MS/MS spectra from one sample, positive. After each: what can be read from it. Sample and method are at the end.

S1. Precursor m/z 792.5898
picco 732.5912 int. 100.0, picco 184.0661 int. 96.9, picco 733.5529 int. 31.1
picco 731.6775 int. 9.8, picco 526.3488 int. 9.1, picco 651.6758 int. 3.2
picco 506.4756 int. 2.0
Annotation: Ion formula probably C46H83NO7P+. This scan alone may not settle the call. RT = 1195 s

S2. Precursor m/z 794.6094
picco 735.6033 int. 100.0 = C45H84O5P+ (CHNO2 lost), picco 184.1376 int. 81.8, picco 611.6232 int. 14.7
picco 736.5955 int. 5.5
Annotation: Tentatively the lipid PC 38:3 (C46H86NO8P, [M+H-H2O]+). This scan alone may not settle the call. RT = 1200 s

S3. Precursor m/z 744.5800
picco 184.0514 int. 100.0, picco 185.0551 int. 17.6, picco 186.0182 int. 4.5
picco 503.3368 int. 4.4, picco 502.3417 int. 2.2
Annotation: Tentatively the lipid PC O-34:3 (C42H80NO7P, [M+H]+). The selected precursor is its M+2 isotope peak. RT = 1204 s

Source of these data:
Organism or sample type: Homo sapiens
Acquired on: LTQ Velos ETD
Method: LC-MS/MS lipidomics, positive mode
Material: blood plasma
Data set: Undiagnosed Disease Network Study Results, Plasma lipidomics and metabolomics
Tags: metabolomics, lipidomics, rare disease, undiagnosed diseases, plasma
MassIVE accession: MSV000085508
